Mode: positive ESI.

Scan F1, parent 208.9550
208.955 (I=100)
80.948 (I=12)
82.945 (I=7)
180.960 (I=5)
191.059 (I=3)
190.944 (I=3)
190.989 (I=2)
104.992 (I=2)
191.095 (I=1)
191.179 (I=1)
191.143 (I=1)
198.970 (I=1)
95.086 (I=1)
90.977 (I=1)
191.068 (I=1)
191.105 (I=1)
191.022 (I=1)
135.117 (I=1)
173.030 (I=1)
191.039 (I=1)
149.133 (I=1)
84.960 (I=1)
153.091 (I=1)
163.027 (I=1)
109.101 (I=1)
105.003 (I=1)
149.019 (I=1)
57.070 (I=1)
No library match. No confident formula. Neutral losses: H2O to 190.944, CO to 180.960. Elutes at 2.4 min.

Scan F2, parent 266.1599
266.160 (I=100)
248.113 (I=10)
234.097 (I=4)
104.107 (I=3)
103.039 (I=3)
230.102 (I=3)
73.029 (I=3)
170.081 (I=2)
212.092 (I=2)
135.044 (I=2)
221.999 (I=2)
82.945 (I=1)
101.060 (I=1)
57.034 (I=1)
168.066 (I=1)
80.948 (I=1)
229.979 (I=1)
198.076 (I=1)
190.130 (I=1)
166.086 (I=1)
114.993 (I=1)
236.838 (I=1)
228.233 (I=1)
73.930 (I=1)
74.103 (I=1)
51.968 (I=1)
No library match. No confident formula. Neutral losses: C6H10O5 to 104.107. By mass alone: 104.107 C5H14NO+, 103.039 C4H7O3+, 101.060 C5H9O2+, 73.029 C3H5O2+, 57.034 C3H5O+. Often a marker: 104.107 (choline); isomers are possible. Elutes at 2.4 min.

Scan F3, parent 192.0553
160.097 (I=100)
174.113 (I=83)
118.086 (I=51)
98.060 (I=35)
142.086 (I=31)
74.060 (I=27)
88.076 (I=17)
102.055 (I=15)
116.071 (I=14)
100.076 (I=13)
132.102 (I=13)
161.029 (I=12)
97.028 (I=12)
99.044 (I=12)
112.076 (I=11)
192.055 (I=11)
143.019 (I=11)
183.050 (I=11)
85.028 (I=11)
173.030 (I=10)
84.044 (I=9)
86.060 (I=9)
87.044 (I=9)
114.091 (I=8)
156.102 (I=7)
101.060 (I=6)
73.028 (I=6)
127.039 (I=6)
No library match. No confident formula. By mass alone: 118.086 C5H12NO2+, 116.071 C5H10NO2+, 114.091 C6H12NO+, 112.076 C6H10NO+, 102.055 C4H8NO2+, 101.060 C5H9O2+, 100.076 C5H10NO+, 99.044 C5H7O2+, 98.060 C5H8NO+, 97.028 C5H5O2+, 88.076 C4H10NO+, 87.044 C4H7O2+, 86.060 C4H8NO+, 85.028 C4H5O2+, 84.044 C4H6NO+, 74.060 C3H8NO+, 73.028 C3H5O2+. Elutes at 2.5 min.

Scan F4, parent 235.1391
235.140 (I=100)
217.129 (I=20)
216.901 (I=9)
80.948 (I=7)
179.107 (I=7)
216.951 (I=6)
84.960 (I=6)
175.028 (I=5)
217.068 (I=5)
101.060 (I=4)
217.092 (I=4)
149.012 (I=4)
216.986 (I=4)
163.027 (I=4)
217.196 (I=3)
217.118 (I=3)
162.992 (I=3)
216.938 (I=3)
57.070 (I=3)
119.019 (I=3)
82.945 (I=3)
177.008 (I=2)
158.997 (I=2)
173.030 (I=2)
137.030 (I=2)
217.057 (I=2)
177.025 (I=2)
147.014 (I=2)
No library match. No confident formula. Neutral losses: H2O to 217.129. Elutes at 2.5 min.

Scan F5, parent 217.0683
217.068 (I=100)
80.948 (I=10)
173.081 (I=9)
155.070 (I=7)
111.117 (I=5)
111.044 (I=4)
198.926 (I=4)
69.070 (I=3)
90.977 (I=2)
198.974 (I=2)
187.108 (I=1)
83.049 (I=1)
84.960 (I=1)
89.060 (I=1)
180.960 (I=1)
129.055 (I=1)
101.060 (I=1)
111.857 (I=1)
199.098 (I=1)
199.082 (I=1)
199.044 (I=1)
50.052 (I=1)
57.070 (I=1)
Tentative composition C7H14NaO6+. This ion alone may not settle the call. Elutes at 2.5 min.

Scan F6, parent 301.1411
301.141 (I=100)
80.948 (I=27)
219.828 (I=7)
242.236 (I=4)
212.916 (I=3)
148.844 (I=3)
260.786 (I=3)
Composition C16H22NaO4+; not identified further. This ion alone may not settle the call. Elutes at 2.6 min.

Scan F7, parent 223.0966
149.024 (I=100) C8H5O3+ (loss of C4H10O)
177.055 (I=37) C10H9O3+ (loss of C2H6O)
223.095 (I=17) precursor
145.050 (I=8) C6H9O4+ (loss of C6H6)
173.030 (I=8)
161.044 (I=6)
164.930 (I=5)
205.111 (I=4)
204.875 (I=4)
103.039 (I=4)
155.019 (I=3)
139.039 (I=3)
209.007 (I=3)
177.164 (I=3)
187.045 (I=3)
145.035 (I=3)
167.034 (I=3)
205.074 (I=3)
80.948 (I=3)
79.021 (I=2)
121.029 (I=2)
131.019 (I=2)
205.159 (I=2)
205.012 (I=2)
87.008 (I=2)
57.034 (I=2)
161.030 (I=2)
101.060 (I=2)
[M+H]+ of C12H14O4; best candidate, uncertain: Diethyl phthalate, CCOC(=O)c1ccccc1C(=O)OCC. Elutes at 2.7 min.
Possible structures for C12H14O4 [M+H]+ (probability): Diethyl phthalate, CCOC(=O)c1ccccc1C(=O)OCC: 0.57; other: 0.43

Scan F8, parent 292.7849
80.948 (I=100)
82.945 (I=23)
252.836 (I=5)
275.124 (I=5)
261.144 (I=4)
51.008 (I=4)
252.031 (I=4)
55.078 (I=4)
Likely inorganic or metal-containing ion. Elutes at 2.8 min.

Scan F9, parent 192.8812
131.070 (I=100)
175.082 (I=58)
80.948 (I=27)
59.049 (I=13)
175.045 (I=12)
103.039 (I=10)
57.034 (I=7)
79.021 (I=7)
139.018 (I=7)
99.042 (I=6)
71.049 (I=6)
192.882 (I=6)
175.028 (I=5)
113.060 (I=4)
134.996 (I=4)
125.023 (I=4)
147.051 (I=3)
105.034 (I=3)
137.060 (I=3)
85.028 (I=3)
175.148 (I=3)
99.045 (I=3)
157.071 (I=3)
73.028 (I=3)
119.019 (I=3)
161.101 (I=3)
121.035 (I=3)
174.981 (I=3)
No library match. No confident formula. Elutes at 2.8 min.

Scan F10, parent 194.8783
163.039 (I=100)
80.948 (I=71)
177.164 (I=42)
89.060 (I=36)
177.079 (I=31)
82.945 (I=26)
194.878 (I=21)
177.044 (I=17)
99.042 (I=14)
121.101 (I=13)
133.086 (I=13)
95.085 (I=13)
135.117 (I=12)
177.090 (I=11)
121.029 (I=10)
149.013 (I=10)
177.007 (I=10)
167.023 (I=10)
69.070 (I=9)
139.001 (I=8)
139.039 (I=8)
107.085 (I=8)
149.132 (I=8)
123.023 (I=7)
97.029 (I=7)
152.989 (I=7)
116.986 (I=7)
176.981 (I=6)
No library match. No confident formula. Elutes at 2.9 min.

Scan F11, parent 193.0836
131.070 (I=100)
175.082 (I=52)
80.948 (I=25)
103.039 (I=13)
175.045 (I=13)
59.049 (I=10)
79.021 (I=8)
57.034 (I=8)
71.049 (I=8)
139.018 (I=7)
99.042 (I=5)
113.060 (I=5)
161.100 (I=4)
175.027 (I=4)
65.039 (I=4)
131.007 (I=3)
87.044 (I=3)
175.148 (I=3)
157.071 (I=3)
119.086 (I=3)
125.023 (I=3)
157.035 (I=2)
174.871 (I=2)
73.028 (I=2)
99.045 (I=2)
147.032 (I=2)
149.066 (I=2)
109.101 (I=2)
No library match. No confident formula. By mass alone: 131.070 C6H11O3+, 113.060 C6H9O2+, 103.039 C4H7O3+, 71.049 C4H7O+, 59.049 C3H7O+, 57.034 C3H5O+. Elutes at 3.0 min.

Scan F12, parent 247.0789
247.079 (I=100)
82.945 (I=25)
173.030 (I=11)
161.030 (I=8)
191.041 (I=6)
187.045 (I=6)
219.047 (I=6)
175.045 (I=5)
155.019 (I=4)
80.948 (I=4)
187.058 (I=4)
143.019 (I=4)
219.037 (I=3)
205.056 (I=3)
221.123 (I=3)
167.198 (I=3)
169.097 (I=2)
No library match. No confident formula. Neutral losses: C2H4 to 219.047, C2H4O2 to 187.058. Elutes at 3.1 min.

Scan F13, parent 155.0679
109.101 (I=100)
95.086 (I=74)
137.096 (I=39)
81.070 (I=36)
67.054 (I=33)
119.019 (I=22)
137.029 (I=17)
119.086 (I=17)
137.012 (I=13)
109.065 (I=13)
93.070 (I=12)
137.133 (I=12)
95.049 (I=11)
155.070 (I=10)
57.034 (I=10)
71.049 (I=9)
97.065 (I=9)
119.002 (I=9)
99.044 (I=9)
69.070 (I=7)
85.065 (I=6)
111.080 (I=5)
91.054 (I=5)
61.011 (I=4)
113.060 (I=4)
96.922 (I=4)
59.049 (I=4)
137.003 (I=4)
Tentative composition C6H12NaO3+. Much of the strong signal is not assigned to this ion. Elutes at 3.1 min.

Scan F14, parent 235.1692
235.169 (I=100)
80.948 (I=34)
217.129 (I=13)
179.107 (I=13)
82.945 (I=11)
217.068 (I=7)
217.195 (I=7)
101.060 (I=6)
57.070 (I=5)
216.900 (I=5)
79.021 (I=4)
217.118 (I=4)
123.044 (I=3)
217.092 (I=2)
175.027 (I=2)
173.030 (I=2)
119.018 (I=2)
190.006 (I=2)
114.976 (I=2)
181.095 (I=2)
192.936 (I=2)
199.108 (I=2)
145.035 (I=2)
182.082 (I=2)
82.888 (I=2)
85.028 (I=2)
Likely formula C15H22O2 ([M+H]+, ion C15H23O2+). Elutes at 3.2 min.

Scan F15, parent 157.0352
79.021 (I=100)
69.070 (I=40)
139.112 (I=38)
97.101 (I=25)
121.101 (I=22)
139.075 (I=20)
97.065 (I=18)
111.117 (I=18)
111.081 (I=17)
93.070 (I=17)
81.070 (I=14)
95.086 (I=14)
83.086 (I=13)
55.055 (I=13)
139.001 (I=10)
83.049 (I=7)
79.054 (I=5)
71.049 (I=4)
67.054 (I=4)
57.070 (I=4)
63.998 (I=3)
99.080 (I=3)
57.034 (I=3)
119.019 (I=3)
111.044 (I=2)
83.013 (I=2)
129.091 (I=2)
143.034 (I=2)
Tentative composition C4H13O2S2+. Much of the strong signal is not assigned to this ion. Elutes at 3.4 min.

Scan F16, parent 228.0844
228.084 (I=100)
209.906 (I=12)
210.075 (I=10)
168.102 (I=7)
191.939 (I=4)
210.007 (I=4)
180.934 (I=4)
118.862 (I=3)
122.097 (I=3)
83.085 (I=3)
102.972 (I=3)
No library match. No confident formula. Neutral losses: H2O to 210.075. Elutes at 3.5 min.

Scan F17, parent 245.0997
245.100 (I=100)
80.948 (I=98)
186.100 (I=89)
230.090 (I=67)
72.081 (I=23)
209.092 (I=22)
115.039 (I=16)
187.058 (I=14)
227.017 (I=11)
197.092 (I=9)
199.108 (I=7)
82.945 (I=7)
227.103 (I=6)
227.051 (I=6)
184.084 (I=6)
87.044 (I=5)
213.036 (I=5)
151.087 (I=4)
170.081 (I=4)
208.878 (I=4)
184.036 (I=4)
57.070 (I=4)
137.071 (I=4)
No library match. No confident formula. By mass alone: 72.081 C4H10N+. Elutes at 3.6 min.

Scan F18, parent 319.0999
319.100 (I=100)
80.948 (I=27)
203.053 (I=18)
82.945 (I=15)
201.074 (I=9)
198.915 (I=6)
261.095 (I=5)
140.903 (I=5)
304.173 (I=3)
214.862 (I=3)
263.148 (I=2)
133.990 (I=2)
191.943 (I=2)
Likely formula C11H20O9 ([M+Na]+, ion C11H20NaO9+). Elutes at 3.7 min.

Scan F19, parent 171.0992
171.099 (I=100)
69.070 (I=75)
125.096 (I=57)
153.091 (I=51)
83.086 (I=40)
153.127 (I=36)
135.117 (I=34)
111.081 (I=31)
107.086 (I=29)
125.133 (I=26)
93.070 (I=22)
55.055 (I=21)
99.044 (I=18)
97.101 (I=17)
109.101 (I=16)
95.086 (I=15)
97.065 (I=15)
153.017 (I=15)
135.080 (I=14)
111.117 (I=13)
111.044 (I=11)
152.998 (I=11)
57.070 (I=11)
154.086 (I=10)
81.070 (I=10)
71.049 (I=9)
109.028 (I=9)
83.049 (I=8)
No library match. No confident formula. By mass alone: 111.044 C6H7O2+, 99.044 C5H7O2+, 97.065 C6H9O+, 57.070 C4H9+. Elutes at 3.8 min.

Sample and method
Listed for the study as a whole: Synechococcus, environmental samples
Instrument: Q Exactive HF
Preparation in this study: Extracts analysed by reversed-phase LC-MS/MS on a Q Exactive HF in positive mode; triplicate injections.
Sample: material: marine dissolved organic matter; method: positive mode LC-MS/MS, Q Exactive HF
Dataset: DOM Interlab-LCMS 2021 - Lab24
MassIVE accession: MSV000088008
